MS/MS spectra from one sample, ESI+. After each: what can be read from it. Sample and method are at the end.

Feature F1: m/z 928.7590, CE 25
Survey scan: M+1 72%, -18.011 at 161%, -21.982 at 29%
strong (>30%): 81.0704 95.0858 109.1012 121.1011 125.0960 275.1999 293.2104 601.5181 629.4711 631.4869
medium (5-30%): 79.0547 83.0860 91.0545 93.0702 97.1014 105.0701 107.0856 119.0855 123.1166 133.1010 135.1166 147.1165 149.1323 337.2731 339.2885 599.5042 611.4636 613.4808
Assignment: Tentative composition C57H102NO8+. Elutes at 812 s.
Peak assignments: m/z 79.0547 C6H7+ | m/z 81.0704 C6H9+ | m/z 83.0860 C6H11+ | m/z 91.0545 C7H7+ | m/z 93.0702 C7H9+ | m/z 95.0858 C7H11+ | m/z 97.1014 C7H13+ | m/z 105.0701 C8H9+ | m/z 107.0856 C8H11+ | m/z 109.1012 C8H13+ | m/z 119.0855 C9H11+ | m/z 121.1011 C9H13+ | m/z 123.1166 C9H15+ | m/z 125.0960 C8H13O+ | m/z 133.1010 C10H13+ | m/z 135.1166 C10H15+ | m/z 147.1165 C11H15+ | m/z 149.1323 C11H17+ | m/z 275.1999 C18H27O2+ | m/z 293.2104 C18H29O3+ | m/z 337.2731 C21H37O3+ | m/z 339.2885 C21H39O3+ | m/z 599.5042 C39H67O4+ | m/z 601.5181 C39H69O4+

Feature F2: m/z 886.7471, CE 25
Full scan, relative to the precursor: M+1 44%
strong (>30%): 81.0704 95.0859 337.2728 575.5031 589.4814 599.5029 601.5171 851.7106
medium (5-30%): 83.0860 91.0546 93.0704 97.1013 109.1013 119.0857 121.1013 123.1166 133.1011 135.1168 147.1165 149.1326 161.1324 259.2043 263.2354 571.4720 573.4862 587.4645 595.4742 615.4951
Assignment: Tentative composition C55H100NO7+. Elutes at 814 s.
Peak assignments: m/z 81.0704 C6H9+ | m/z 83.0860 C6H11+ | m/z 91.0546 C7H7+ | m/z 93.0704 C7H9+ | m/z 95.0859 C7H11+ | m/z 97.1013 C7H13+ | m/z 109.1013 C8H13+ | m/z 119.0857 C9H11+ | m/z 121.1013 C9H13+ | m/z 123.1166 C9H15+ | m/z 133.1011 C10H13+ | m/z 135.1168 C10H15+ | m/z 147.1165 C11H15+ | m/z 149.1326 C11H17+ | m/z 161.1324 C12H17+ | m/z 337.2728 C21H37O3+ | m/z 571.4720 C37H63O4+ | m/z 573.4862 C37H65O4+ | m/z 575.5031 C37H67O4+ | m/z 589.4814 C37H65O5+ | m/z 599.5029 C39H67O4+ | m/z 851.7106 C55H95O6+ (loss of H2O + NH3)

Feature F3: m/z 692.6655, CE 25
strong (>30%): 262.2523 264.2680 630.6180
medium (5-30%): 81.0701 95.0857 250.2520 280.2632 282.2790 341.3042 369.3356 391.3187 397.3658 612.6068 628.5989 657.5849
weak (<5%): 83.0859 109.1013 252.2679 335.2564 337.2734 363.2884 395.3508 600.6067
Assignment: Fragments with one fitting formula: 95.0857 C7H11+, 81.0701 C6H9+. Elutes at 814 s.

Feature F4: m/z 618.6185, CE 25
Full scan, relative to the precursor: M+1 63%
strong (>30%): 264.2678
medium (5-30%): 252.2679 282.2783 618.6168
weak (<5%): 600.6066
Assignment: Composition C41H80NO2+; not identified further. Elutes at 817 s.

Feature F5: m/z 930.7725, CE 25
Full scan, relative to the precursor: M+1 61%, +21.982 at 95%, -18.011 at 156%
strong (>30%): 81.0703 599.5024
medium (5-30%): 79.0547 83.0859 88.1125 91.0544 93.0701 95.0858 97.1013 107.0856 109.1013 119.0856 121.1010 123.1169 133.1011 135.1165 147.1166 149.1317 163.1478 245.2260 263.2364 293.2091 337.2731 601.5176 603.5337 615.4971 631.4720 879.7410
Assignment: Tentative composition C57H104NO8+. (p = 0.80). Elutes at 820 s.
Peak assignments: m/z 79.0547 C6H7+ | m/z 81.0703 C6H9+ | m/z 83.0859 C6H11+ | m/z 91.0544 C7H7+ | m/z 93.0701 C7H9+ | m/z 95.0858 C7H11+ | m/z 97.1013 C7H13+ | m/z 107.0856 C8H11+ | m/z 109.1013 C8H13+ | m/z 119.0856 C9H11+ | m/z 121.1010 C9H13+ | m/z 123.1169 C9H15+ | m/z 133.1011 C10H13+ | m/z 135.1165 C10H15+ | m/z 147.1166 C11H15+ | m/z 163.1478 C12H19+ | m/z 245.2260 C18H29+ | m/z 263.2364 C18H31O+ | m/z 337.2731 C21H37O3+ | m/z 599.5024 C39H67O4+ | m/z 601.5176 C39H69O4+ | m/z 603.5337 C39H71O4+ | m/z 615.4971 C39H67O5+

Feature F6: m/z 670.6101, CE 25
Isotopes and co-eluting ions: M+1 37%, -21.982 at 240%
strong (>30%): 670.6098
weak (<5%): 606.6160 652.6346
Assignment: Composition C42H81NNaO3+; not identified further. This ion alone may not settle the call. Elutes at 821 s.

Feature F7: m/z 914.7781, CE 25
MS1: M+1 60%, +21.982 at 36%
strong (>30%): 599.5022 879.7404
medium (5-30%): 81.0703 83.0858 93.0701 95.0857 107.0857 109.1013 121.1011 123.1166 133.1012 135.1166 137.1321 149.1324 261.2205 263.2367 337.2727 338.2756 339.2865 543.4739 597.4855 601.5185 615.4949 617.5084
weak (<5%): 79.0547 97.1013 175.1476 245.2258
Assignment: C57H104NO7+; most likely C57H100O7 as [M+NH4]+. No structure assigned. Likely class: Glycerolipids. (p = 0.92). Elutes at 822 s.
Peak assignments: m/z 79.0547 C6H7+ | m/z 81.0703 C6H9+ | m/z 83.0858 C6H11+ | m/z 93.0701 C7H9+ | m/z 95.0857 C7H11+ | m/z 97.1013 C7H13+ | m/z 107.0857 C8H11+ | m/z 109.1013 C8H13+ | m/z 121.1011 C9H13+ | m/z 123.1166 C9H15+ | m/z 133.1012 C10H13+ | m/z 135.1166 C10H15+ | m/z 137.1321 C10H17+ | m/z 149.1324 C11H17+ | m/z 175.1476 C13H19+ | m/z 245.2258 C18H29+ | m/z 261.2205 C18H29O+ | m/z 263.2367 C18H31O+ | m/z 337.2727 C21H37O3+ | m/z 599.5022 C39H67O4+ | m/z 601.5185 C39H69O4+

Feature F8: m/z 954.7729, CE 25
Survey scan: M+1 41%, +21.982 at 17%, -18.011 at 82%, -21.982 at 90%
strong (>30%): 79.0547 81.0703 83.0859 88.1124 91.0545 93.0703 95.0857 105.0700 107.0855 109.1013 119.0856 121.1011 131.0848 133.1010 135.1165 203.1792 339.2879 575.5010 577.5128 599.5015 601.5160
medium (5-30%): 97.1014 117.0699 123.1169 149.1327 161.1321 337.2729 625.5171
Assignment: Tentative composition C59H104NO8+. (p = 0.82). Elutes at 823 s.
Peak assignments: m/z 79.0547 C6H7+ | m/z 81.0703 C6H9+ | m/z 83.0859 C6H11+ | m/z 91.0545 C7H7+ | m/z 93.0703 C7H9+ | m/z 95.0857 C7H11+ | m/z 97.1014 C7H13+ | m/z 105.0700 C8H9+ | m/z 107.0855 C8H11+ | m/z 109.1013 C8H13+ | m/z 117.0699 C9H9+ | m/z 119.0856 C9H11+ | m/z 121.1011 C9H13+ | m/z 123.1169 C9H15+ | m/z 131.0848 C10H11+ | m/z 133.1010 C10H13+ | m/z 135.1165 C10H15+ | m/z 149.1327 C11H17+ | m/z 161.1321 C12H17+ | m/z 203.1792 C15H23+ | m/z 337.2729 C21H37O3+

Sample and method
Source: Mus musculus
Mass spectrometer: Thermo Q Exactive Plus Orbitrap
Study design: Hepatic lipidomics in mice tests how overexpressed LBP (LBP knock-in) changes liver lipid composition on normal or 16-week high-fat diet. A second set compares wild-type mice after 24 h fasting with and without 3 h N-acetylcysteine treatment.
Genotype: wild type
Method: positive mode, reversed phase C18
Treatment: 24 h fasting, no NAC
Material: liver
Run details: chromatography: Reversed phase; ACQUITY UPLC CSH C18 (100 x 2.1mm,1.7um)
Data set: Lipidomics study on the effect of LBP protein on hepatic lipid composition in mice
